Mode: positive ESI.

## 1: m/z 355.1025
strong (>30%): 193.0498 [C10H9O4+]
weak (<5%): 137.0962
Which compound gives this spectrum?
[M+H]+ of C16H18O9; a weak lead is Scopolin, COc1cc2ccc(=O)oc2cc1OC1OC(CO)C(O)C(O)C1O or something close to it. Class: Coumarins and derivatives. Estimated probability 0.62. Energy setting: 27.5.
Possible structures for C16H18O9 [M+H]+ (probability): Scopolin, COc1cc2ccc(=O)oc2cc1OC1OC(CO)C(O)C(O)C1O: 0.62; Magnolioside, COc1cc2oc(=O)ccc2cc1OC1OC(CO)C(O)C(O)C1O: 0.05; something else: 0.33

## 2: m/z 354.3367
strong (>30%): 354.3366 [C22H44NO2+ (precursor)]
medium (5-30%): 55.0551 [C4H7+] 57.0708 [C4H9+] 58.0660 [C3H8N+] 67.0550 [C5H7+] 69.0707 [C5H9+] 70.0659 [C4H8N+] 71.0864 [C5H11+] 81.0706 [C6H9+] 83.0863 [C6H11+] 95.0861 [C7H11+] 97.1016 [C7H13+] 109.1017 [C8H13+] 336.3260 [C22H42NO+ (H2O lost)]
weak (<5%): 57.0581 58.0296 [C2H4NO+] 60.0452 [C2H6NO+] 70.0295 [C3H4NO+] 72.0451 [C3H6NO+] 74.0608 [C3H8NO+] 79.0548 [C6H7+] 83.0500 [C5H7O+] 84.0813 [C5H10N+] 85.1017 [C6H13+] 86.0605 [C4H8NO+] 91.0580 93.0702 [C7H9+] 107.0858 [C8H11+] 111.1172 [C8H15+] 123.1169 [C9H15+] 294.3151 306.3149 307.3007 [C21H39O+ (CH5NO lost)] 308.3318 [C21H42N+ (CH2O2 lost)] 326.3413 337.3099
Identity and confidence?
Likely formula C22H43NO2 ([M+H]+, ion C22H44NO2+). Estimated probability 0.75. Energy setting: 27.5.

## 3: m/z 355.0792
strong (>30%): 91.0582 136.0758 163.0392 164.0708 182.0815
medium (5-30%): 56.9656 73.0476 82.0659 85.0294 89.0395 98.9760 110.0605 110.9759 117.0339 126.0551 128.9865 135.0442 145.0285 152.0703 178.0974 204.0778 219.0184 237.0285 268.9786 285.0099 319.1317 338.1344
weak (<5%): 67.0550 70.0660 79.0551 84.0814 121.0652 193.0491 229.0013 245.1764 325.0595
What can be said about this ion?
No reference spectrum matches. Formula: undetermined. Small ions: 136.0758 C8H10NO+, 126.0551 C6H8NO2+, 110.0605 C6H8NO+. Possible markers: 136.0758 (tyrosine immonium). Energy setting: 27.5.

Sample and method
Organism listed for the study: Helianthus annuus
MS platform: Q Exactive
Project: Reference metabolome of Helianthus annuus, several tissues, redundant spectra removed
